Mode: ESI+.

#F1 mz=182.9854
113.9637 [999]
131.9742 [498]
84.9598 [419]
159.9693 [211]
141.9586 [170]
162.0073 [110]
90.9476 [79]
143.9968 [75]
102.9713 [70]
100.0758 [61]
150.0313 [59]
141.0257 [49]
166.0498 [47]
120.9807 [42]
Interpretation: Reads as inorganic or metal-containing ion. tR 221 s.

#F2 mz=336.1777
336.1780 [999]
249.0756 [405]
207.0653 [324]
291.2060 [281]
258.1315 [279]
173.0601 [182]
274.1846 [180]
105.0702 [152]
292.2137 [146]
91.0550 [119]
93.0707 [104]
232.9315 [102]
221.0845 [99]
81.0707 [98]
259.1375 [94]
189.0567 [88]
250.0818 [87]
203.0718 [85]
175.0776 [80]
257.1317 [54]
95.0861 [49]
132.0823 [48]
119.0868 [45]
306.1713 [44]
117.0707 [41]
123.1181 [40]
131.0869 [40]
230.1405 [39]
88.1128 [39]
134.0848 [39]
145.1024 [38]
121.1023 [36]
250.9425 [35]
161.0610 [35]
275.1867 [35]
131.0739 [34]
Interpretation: Ion formula probably C18H26NO5+. A better scan would help confirm this. tR 217 s.
Annotated peaks: 81.0707 = C6H9+ | 88.1128 = C5H14N+ | 91.0550 = C7H7+ | 93.0707 = C7H9+ | 95.0861 = C7H11+ | 105.0702 = C8H9+ | 117.0707 = C9H9+ | 121.1023 = C9H13+ | 123.1181 = C9H15+ | 145.1024 = C11H13+ loss of C7H13NO5 | 173.0601 = C11H9O2+ loss of C7H17NO3 | 203.0718 = C12H11O3+ loss of C6H15NO2 | 207.0653 = C11H11O4+ loss of C7H15NO | 221.0845 = C15H11NO+• | 230.1405 = C11H20NO4+ loss of C7H6O | 249.0756 = C13H13O5+ loss of C5H13N | 306.1713 = C17H24NO4+ loss of CH2O | 336.1780 = precursor

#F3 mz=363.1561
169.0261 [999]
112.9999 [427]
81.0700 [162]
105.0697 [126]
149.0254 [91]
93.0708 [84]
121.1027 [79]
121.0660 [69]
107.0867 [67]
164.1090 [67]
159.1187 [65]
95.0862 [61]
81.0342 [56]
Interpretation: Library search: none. No confident formula. Fragments with one fitting formula: 121.0660 C8H9O+, 107.0867 C8H11+, 105.0697 C8H9+, 95.0862 C7H11+, 93.0708 C7H9+, 81.0700 C6H9+, 81.0342 C5H5O+. tR 217 s.

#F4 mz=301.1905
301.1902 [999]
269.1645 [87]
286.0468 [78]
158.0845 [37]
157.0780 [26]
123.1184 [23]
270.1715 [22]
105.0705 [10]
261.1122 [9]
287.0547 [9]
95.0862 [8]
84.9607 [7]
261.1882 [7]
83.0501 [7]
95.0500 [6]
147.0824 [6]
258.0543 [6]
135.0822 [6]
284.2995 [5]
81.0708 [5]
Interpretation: Ion C18H25N2O2+, likely [M+H]+ of C18H24N2O2; structure open. A better scan would help confirm this. tR 222 s.
Annotated peaks: 81.0708 = C6H9+ | 83.0501 = C5H7O+ | 95.0500 = C6H7O+ | 95.0862 = C7H11+ | 105.0705 = C8H9+ loss of C10H16N2O2 | 158.0845 = C10H10N2+• | 269.1645 = C17H21N2O+ loss of CH4O | 270.1715 = C17H22N2O+• | 301.1902 = precursor

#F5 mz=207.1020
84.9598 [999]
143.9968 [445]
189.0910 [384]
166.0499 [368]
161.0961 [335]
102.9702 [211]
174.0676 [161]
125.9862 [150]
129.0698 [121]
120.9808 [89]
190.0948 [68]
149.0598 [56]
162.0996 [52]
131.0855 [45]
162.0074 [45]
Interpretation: Ion formula probably C12H15O3+. Some main peaks are unassigned, so the spectrum may be mixed. tR 220 s.

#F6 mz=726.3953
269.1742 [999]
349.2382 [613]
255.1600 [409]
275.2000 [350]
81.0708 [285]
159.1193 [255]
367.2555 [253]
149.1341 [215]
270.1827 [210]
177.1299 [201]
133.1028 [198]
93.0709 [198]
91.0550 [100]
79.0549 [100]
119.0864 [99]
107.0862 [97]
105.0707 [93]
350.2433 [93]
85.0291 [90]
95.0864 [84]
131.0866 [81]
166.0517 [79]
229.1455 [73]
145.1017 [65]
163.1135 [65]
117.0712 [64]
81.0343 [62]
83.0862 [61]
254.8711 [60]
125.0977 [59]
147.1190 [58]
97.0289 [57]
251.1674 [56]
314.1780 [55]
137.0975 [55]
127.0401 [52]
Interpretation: Ion formula probably C33H60NO16+. tR 218 s.
Annotated peaks: 79.0549 = C6H7+ | 81.0343 = C5H5O+ | 81.0708 = C6H9+ | 83.0862 = C6H11+ | 85.0291 = C4H5O2+ | 91.0550 = C7H7+ | 93.0709 = C7H9+ | 95.0864 = C7H11+ | 97.0289 = C5H5O2+ | 105.0707 = C8H9+ | 107.0862 = C8H11+ | 119.0864 = C9H11+ | 127.0401 = C6H7O3+ | 131.0866 = C10H11+ | 145.1017 = C11H13+ | 255.1600 = C14H23O4+ | 269.1742 = C15H25O4+ | 275.2000 = C18H27O2+ | 349.2382 = C21H33O4+

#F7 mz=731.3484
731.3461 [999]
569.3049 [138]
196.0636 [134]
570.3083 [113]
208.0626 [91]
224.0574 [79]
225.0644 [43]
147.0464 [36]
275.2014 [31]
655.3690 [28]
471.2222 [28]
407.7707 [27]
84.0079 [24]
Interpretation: Ion formula probably C33H56NaO16+. This ion alone may not settle the call. tR 221 s.

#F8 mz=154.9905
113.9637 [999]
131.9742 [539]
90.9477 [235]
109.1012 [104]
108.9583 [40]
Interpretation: Likely iron adduct ion: FeC4H7N2O+. tR 220 s.

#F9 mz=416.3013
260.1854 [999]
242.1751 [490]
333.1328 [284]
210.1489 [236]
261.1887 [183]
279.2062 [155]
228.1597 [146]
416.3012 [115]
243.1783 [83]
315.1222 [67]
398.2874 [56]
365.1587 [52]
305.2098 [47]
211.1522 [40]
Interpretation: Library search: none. Candidate ion formulas, none certain: C22H42NO6+ (score 0.86, explains 57%). Top candidate: [M+H]+ of C22H41NO6. Assuming C22H42NO6+: assigned ions: 398.2874 C22H40NO5+, 305.2098 C19H29O3+, 260.1854 C13H26NO4+, 242.1751 C13H24NO3+, 228.1597 C12H22NO3+, 210.1489 C12H20NO2+. tR 222 s.

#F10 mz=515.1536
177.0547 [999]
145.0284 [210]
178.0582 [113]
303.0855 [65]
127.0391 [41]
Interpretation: Ion C26H27O11+, likely [M+H]+ of C26H26O11; structure open. tR 223 s.
Annotated peaks: 127.0391 = C6H7O3+ | 145.0284 = C9H5O2+ | 177.0547 = C10H9O3+ | 303.0855 = C16H15O6+
Structure candidates for C26H28O12 [M+H-H2O]+, most likely first: COc1cc(C=CC(=O)OC2C(O)C(O)C(O)C(OC(=O)C=Cc3ccc(O)c(OC)c3)C2O)ccc1O 0.09 | COc1cc(C=CC(=O)OC2C(O)C(O)C(OC(=O)C=Cc3ccc(O)c(OC)c3)C(O)C2O)ccc1O 0.06 | none of these 0.85

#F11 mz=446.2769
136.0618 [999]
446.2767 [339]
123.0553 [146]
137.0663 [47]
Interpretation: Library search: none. No confident formula. tR 218 s.

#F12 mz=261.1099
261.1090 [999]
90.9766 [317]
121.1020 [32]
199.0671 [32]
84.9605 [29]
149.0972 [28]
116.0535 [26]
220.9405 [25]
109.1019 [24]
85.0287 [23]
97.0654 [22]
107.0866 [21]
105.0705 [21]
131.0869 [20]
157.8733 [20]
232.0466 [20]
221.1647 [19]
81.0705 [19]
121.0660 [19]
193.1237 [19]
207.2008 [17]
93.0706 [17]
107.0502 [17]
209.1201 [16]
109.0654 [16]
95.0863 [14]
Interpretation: Ion formula probably C13H18NaO4+. A better scan would help confirm this. tR 220 s.

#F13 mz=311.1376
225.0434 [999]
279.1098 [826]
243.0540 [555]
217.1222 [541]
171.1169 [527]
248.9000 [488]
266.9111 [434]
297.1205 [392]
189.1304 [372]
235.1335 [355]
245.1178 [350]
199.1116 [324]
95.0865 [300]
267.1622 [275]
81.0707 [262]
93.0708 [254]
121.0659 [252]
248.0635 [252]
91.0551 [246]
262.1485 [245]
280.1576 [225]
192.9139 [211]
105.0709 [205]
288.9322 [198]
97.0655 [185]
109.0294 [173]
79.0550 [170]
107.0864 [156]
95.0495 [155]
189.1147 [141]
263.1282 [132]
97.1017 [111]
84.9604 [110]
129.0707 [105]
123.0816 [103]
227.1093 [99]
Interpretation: Ion formula probably C16H20N2NaO3+. This ion alone may not settle the call. tR 219 s.
Annotated peaks: 79.0550 = C6H7+ | 81.0707 = C6H9+ | 91.0551 = C7H7+ | 93.0708 = C7H9+ | 95.0495 = C6H7O+ | 95.0865 = C7H11+ | 97.0655 = C6H9O+ | 97.1017 = C7H13+ | 105.0709 = C8H9+ | 107.0864 = C8H11+ | 109.0294 = C6H5O2+ | 121.0659 = C8H9O+ loss of C8H11N2NaO2 | 123.0816 = C8H11O+ loss of C8H9N2NaO2 | 129.0707 = C10H9+ loss of C6H11N2NaO3 | 171.1169 = C13H15+ loss of C3H5N2NaO3 | 189.1147 = C12H15NO+• | 199.1116 = C14H15O+ loss of C2H5N2NaO2 | 217.1222 = C14H17O2+ loss of C2H3N2NaO | 235.1335 = C14H19O3+ loss of C2HN2Na | 245.1178 = C15H17O3+ loss of CH3N2Na | 279.1098 = C15H16N2NaO2+ loss of CH4O | 297.1205 = C15H18N2NaO3+ loss of CH2

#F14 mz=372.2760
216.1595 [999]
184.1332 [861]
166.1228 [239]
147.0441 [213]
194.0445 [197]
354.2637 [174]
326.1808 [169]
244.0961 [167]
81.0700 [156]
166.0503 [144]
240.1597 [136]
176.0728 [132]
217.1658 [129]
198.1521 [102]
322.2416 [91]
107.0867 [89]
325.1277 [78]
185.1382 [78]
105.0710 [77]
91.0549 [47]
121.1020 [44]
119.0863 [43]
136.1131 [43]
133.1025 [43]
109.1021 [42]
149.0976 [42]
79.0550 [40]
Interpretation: Ion formula probably C20H38NO5+. A better scan would help confirm this. tR 223 s.
Annotated peaks: 79.0550 = C6H7+ | 81.0700 = C6H9+ | 91.0549 = C7H7+ | 105.0710 = C8H9+ | 107.0867 = C8H11+ | 109.1021 = C8H13+ | 119.0863 = C9H11+ | 121.1020 = C9H13+ | 136.1131 = C9H14N+ | 147.0441 = C9H7O2+ | 166.0503 = C8H8NO3+ | 166.1228 = C10H16NO+ | 184.1332 = C10H18NO2+ loss of C10H20O3 | 216.1595 = C11H22NO3+ loss of C9H16O2 | 240.1597 = C13H22NO3+ loss of C7H16O2 | 354.2637 = C20H36NO4+ loss of H2O

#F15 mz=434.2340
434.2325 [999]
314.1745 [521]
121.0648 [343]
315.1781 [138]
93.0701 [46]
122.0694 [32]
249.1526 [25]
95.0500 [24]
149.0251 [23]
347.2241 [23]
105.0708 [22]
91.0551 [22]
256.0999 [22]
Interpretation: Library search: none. Candidate ion formulas, none certain: C24H36NO4S+ (score 0.13, explains 93%). Fragments with one fitting formula: 93.0701 C7H9+. tR 219 s.

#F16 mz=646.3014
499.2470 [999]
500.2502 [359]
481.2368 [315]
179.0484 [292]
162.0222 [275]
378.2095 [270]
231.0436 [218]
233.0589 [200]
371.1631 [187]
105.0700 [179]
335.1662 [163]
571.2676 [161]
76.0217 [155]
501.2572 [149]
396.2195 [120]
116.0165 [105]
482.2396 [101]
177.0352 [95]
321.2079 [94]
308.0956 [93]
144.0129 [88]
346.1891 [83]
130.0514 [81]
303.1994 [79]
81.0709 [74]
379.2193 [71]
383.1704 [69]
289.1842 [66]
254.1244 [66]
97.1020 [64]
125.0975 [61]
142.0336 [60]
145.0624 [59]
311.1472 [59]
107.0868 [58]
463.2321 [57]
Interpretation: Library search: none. Candidate ion formulas, none certain: C32H49NNaO9S+ (score 0.11, explains 100%). Mass differences fit C2H5NO2 to 571.2676. Fragments with one fitting formula: 107.0868 C8H11+, 105.0700 C8H9+, 97.1020 C7H13+, 81.0709 C6H9+. tR 223 s.

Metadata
Species: Zea mays with Bacillus subtilis
Mass spectrometer: Q-Exactive
Preparation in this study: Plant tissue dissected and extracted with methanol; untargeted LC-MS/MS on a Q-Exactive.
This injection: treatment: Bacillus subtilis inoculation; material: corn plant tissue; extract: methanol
Project: Corn-Bacillus Interaction V
Tags: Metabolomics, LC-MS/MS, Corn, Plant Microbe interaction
